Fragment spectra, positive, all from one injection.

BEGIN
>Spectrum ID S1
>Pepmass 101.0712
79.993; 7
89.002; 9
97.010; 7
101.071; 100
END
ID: Ion formula probably C4H9N2O+. This scan alone may not settle the call. Eluted at 11.6 min.

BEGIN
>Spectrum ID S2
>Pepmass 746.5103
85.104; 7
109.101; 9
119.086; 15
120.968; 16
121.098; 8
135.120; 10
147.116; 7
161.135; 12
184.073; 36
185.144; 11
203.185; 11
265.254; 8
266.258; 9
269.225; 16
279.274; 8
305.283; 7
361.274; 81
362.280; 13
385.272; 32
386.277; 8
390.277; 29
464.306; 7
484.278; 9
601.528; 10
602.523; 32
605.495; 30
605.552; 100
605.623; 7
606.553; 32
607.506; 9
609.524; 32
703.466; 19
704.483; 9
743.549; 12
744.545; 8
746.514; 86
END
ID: Ion formula probably C43H73NO7P+. This scan alone may not settle the call. Estimated probability 0.75. Eluted at 11.8 min.
Peaks:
- 109.101: C8H13+
- 119.086: C9H11+
- 120.968: C2H2O4P+
- 184.073: C5H15NO4P+
- 305.283: C21H37O+
- 361.274: C23H37O3+
- 362.280: C23H38O3+•
- 385.272: C18H42O6P+
- 390.277: C20H41NO4P+
- 605.495: C37H68NO3P+•
- 607.506: C41H67O3+
- 609.524: C41H69O3+
- 746.514: C43H73NO7P+ precursor

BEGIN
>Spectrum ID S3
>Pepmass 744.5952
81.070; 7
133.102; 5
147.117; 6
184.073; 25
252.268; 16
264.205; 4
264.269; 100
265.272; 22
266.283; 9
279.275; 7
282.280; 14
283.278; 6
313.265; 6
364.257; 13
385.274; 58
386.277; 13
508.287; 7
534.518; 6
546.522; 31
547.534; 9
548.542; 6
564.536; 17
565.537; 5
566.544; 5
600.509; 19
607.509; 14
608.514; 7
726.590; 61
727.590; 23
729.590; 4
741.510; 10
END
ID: C42H82NO9+; most likely C42H81NO9 as [M+H]+. No structure assigned. Estimated probability 0.97. Eluted at 11.5 min.
Peaks:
- 81.070: C6H9+
- 133.102: C10H13+
- 147.117: C11H15+
- 184.073: C9H12O4+•
- 252.268: C17H34N+
- 264.269: C18H34N+
- 266.283: C18H36N+
- 282.280: C18H36NO+
- 385.274: C25H37O3+
- 564.536: C36H70NO3+
- 600.509: C39H68O4+•
- 726.590: C42H80NO8+ (loss of H2O)

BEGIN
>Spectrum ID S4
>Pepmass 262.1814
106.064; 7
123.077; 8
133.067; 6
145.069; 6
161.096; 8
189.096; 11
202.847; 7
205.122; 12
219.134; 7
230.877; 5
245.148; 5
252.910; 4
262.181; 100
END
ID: Ion formula probably C16H24NO2+. This scan alone may not settle the call. Eluted at 11.7 min.

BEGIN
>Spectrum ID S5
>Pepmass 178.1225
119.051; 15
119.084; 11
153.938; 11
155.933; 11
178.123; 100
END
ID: Ion formula probably C11H16NO+. Eluted at 11.8 min.

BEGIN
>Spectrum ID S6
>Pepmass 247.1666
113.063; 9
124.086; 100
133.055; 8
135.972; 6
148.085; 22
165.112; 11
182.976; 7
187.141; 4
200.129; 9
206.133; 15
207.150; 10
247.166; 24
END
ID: Composition C12H19N6+; not identified further. This scan alone may not settle the call. Estimated probability 0.91. Eluted at 11.7 min.
Peaks:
- 124.086: C6H10N3+
- 247.166: C12H19N6+ precursor

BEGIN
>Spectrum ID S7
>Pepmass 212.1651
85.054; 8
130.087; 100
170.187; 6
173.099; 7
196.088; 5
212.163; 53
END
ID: C12H22NO2+; most likely C12H21NO2 as [M+H]+. No structure assigned. This scan alone may not settle the call. Estimated probability 0.79. Eluted at 11.5 min.
Peaks:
- 130.087: C6H12NO2+ (loss of C6H10)
- 212.163: C12H22NO2+ precursor
Ranked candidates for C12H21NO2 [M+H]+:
- 1-(cyclohexylamino)cyclopentane-1-carboxylic acid, O=C(O)C1(NC2CCCCC2)CCCC1: 0.12
- cyclohexyl piperidine-2-carboxylate, O=C(OC1CCCCC1)C1CCCCN1: 0.03
- cyclohexyl piperidine-1-carboxylate, O=C(OC1CCCCC1)N1CCCCC1: 0.03
- something else: 0.82

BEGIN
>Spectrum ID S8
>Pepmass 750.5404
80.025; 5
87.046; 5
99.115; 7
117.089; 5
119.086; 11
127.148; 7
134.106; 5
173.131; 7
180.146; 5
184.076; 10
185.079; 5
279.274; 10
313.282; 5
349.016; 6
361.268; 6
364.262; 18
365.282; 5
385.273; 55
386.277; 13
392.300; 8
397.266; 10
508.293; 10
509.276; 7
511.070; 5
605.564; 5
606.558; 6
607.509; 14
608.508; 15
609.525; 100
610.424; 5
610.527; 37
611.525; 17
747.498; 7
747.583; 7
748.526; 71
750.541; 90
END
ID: Ion formula probably C43H77NO7P+. Estimated probability 0.81. Eluted at 11.6 min.
Peaks:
- 119.086: C9H11+
- 127.148: C9H19+
- 184.076: C12H10NO+
- 385.273: C25H37O3+
- 607.509: C41H67O3+
- 609.525: C41H69O3+
- 610.424: C34H61NO6P+
- 750.541: C43H77NO7P+ precursor

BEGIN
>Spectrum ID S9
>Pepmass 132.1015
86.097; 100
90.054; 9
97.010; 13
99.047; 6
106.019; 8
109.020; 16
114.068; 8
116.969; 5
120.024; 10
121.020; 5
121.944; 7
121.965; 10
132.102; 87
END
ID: C6H14NO2+; most likely C6H13NO2 as [M+H]+. No structure assigned. Estimated probability 0.82. Eluted at 11.6 min.
Peaks:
- 86.097: C5H12N+ (loss of CH2O2)
- 90.054: C3H8NO2+ (loss of C3H6)
- 132.102: C6H14NO2+ precursor
Ranked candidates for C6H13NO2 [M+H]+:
- Leucine, CC(C)CC(N)C(=O)O: 0.13
- Isoleucine, CCC(C)C(N)C(=O)O: 0.05
- something else: 0.82

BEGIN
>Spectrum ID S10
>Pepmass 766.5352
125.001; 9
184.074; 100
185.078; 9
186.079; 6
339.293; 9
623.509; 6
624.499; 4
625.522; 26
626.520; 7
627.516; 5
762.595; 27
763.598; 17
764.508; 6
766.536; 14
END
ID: Ion formula probably C43H77NO8P+. Eluted at 11.6 min.

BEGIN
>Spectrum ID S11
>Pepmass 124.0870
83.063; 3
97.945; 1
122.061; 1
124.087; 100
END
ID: Ion formula probably C6H10N3+. Eluted at 11.4 min.

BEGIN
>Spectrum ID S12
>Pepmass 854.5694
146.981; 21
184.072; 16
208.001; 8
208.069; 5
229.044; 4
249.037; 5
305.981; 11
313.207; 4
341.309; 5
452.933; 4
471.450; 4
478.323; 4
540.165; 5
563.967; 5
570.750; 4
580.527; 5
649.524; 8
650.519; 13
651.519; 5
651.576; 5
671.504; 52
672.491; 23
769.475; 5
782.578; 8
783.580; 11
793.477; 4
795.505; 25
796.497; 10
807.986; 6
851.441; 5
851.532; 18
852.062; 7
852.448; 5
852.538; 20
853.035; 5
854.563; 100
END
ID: Composition C48H82NNaO8P+; not identified further. This scan alone may not settle the call. Eluted at 11.6 min.

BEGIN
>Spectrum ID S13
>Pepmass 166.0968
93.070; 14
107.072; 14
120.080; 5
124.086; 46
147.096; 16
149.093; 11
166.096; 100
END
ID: Neutral losses: C2H2O to 124.086. Fragments with one fitting formula: 120.080 C8H10N+, 93.070 C7H9+. Eluted at 11.6 min.

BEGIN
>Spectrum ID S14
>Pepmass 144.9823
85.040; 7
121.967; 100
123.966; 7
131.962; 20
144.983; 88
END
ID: Reads as inorganic or metal-containing ion. Estimated probability 0.80. Eluted at 11.7 min.

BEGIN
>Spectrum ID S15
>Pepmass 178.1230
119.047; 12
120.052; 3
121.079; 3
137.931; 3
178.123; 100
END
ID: Composition C11H16NO+; not identified further. This scan alone may not settle the call. Eluted at 11.2 min.

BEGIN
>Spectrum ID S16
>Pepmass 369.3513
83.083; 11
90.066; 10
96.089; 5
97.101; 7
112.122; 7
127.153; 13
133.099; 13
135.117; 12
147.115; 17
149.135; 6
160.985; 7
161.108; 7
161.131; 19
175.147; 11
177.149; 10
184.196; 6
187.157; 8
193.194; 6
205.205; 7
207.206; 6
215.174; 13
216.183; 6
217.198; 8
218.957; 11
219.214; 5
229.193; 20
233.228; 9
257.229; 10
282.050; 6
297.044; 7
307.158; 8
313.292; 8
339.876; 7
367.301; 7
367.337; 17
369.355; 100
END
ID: Fragments with one fitting formula: 135.117 C10H15+, 97.101 C7H13+. Eluted at 11.6 min.

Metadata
Organism or sample type: Mus musculus
Mass spectrometer: maXis
Title: CalTech murine model autism study
Keywords: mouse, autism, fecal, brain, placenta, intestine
